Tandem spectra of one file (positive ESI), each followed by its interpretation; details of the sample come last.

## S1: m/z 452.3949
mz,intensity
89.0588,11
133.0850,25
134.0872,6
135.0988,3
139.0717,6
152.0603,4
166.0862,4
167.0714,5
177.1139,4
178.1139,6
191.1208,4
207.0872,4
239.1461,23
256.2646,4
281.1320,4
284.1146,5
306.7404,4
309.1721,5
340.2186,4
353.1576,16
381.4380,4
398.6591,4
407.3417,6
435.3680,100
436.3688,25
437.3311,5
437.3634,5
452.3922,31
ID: By mass alone: 133.0850 C6H13O3+, 89.0588 C4H9O2+. Commonly read as 133.0850 (polyethylene glycol unit), though other structures fit. tR 9.8 min.

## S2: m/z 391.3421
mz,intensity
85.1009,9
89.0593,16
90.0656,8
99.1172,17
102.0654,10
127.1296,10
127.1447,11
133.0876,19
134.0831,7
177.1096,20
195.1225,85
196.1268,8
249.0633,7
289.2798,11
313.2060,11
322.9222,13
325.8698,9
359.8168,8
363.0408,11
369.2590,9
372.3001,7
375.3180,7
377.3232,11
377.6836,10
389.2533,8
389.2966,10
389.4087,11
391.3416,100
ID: By mass alone: 102.0654 C3H8N3O+, 89.0593 C4H9O2+, 85.1009 C6H13+. Commonly read as 89.0593 (polyethylene glycol unit), though other structures fit. tR 9.8 min.

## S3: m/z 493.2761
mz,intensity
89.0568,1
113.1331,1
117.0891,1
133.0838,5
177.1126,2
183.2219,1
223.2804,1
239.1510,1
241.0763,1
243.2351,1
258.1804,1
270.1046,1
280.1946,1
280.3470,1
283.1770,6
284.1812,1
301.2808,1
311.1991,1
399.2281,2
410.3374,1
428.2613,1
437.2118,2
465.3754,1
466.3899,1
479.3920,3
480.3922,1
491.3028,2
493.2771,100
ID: Precursor loses C4H8 to 437.2118. tR 9.8 min.

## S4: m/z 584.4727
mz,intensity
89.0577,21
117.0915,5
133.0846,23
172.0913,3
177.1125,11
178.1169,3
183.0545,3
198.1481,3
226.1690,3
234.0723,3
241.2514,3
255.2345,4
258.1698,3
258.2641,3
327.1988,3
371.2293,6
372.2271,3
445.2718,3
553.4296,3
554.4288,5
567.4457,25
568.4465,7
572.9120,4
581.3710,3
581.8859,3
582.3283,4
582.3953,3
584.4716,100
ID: Tentative composition C30H66NO9+. tR 9.8 min.

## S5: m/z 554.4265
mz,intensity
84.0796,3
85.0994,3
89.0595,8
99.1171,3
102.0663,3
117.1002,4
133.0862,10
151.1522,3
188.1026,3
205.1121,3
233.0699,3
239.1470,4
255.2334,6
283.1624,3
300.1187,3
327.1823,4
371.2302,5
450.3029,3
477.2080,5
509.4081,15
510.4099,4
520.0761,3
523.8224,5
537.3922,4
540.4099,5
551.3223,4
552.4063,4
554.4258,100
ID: By mass alone: 89.0595 C4H9O2+, 84.0796 C5H10N+. Commonly read as 89.0595 (polyethylene glycol unit), 84.0796 (lysine or pipecolate immonium), though other structures fit. tR 9.8 min.

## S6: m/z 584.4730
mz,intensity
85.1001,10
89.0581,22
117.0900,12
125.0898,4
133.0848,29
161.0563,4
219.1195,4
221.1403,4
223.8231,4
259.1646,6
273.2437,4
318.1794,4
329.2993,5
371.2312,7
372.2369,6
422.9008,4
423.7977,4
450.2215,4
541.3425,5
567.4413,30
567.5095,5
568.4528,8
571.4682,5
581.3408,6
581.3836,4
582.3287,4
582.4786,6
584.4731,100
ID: By mass alone: 133.0848 C6H13O3+, 117.0900 C6H13O2+, 85.1001 C6H13+. Commonly read as 133.0848 (polyethylene glycol unit), though other structures fit. tR 9.8 min.

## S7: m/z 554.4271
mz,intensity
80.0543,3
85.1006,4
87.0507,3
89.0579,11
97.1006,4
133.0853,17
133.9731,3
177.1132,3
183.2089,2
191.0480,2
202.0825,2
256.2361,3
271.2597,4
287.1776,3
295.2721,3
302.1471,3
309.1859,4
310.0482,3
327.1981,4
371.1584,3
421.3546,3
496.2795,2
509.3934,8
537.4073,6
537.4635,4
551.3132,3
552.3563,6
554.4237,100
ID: By mass alone: 133.0853 C6H13O3+, 97.1006 C7H13+, 85.1006 C6H13+. Commonly read as 133.0853 (polyethylene glycol unit), though other structures fit. tR 9.8 min.

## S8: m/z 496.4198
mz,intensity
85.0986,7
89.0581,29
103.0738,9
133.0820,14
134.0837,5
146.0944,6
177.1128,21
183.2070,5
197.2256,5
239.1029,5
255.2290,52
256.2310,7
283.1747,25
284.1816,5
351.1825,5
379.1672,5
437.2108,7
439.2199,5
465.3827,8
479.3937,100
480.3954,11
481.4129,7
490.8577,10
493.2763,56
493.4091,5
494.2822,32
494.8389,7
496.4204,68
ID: Tentative composition C26H58NO7+. tR 9.9 min.

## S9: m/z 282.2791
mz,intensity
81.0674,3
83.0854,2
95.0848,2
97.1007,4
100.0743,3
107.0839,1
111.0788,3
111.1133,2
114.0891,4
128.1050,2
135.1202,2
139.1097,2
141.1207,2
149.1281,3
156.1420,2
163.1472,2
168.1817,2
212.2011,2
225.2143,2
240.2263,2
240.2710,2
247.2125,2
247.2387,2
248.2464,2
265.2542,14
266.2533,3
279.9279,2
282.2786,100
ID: The ion is C18H36NO+. tR 9.9 min.

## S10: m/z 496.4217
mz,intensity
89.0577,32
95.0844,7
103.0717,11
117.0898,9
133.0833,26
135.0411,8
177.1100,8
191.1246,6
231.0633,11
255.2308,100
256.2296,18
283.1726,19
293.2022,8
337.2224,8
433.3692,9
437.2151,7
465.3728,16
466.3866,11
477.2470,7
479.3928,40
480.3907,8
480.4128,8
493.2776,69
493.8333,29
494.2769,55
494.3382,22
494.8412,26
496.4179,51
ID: Tentative composition C26H58NO7+. This scan alone may not settle the call. tR 9.9 min.

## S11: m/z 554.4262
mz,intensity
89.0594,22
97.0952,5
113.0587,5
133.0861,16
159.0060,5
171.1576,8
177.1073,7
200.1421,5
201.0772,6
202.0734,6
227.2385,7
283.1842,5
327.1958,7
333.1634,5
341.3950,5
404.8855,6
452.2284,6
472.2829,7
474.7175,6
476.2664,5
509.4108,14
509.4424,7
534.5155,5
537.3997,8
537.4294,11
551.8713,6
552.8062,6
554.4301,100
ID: By mass alone: 113.0587 C6H9O2+, 89.0594 C4H9O2+. Commonly read as 89.0594 (polyethylene glycol unit), though other structures fit. tR 9.9 min.

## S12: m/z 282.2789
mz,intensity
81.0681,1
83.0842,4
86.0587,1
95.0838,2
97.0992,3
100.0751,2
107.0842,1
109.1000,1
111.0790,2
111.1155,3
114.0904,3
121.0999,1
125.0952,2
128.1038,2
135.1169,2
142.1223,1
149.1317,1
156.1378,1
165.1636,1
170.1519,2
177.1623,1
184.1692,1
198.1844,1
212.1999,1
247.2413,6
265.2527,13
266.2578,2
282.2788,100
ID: The ion is C18H36NO+. Estimated probability 1.00. tR 9.9 min.
Peaks: 83.0842 = C6H11+; 86.0587 = C4H8NO+; 100.0751 = C5H10NO+; 107.0842 = C8H11+; 109.1000 = C8H13+; 111.0790 = C7H11O+; 111.1155 = C8H15+; 114.0904 = C6H12NO+; 121.0999 = C9H13+; 125.0952 = C8H13O+; 142.1223 = C8H16NO+; 149.1317 = C11H17+; 156.1378 = C9H18NO+; 170.1519 = C10H20NO+; 184.1692 = C11H22NO+; 198.1844 = C12H24NO+; 212.1999 = C13H26NO+; 247.2413 = C18H31+; 282.2788 = C18H36NO+ precursor

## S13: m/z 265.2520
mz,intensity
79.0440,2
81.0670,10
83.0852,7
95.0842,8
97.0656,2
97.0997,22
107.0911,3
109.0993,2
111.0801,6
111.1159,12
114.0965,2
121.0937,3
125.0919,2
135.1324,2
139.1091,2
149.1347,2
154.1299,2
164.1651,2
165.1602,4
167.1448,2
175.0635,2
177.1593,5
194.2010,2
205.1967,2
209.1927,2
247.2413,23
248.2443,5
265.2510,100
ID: The ion is C18H33O+. This scan alone may not settle the call. Estimated probability 0.98. tR 9.9 min.
Peaks: 83.0852 = C6H11+; 95.0842 = C7H11+; 97.0997 = C7H13+; 111.0801 = C7H11O+; 111.1159 = C8H15+; 247.2413 = C18H31+; 265.2510 = C18H33O+ precursor

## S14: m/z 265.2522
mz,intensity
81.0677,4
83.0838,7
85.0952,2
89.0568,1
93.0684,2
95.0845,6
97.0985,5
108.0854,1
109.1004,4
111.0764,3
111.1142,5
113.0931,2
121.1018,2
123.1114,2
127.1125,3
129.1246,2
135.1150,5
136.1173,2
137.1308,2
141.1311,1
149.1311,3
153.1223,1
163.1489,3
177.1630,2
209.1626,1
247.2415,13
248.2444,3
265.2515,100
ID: The ion is C18H33O+. This scan alone may not settle the call. tR 9.9 min.

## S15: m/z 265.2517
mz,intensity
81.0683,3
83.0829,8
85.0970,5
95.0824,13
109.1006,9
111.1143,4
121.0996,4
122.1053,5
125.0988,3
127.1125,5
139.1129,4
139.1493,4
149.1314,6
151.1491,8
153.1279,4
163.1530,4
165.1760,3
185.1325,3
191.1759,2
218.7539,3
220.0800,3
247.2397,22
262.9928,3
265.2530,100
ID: Precursor loses H2O to 247.2397. By mass alone: 149.1314 C11H17+, 109.1006 C8H13+. tR 10.0 min.

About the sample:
Acquired on: maXis
This injection: method: maXis; run type: blank
Study: Standards and Controls Relating to Belizean Sediment Metabolome Analysis
Keywords: Sediment metabolome
Accession: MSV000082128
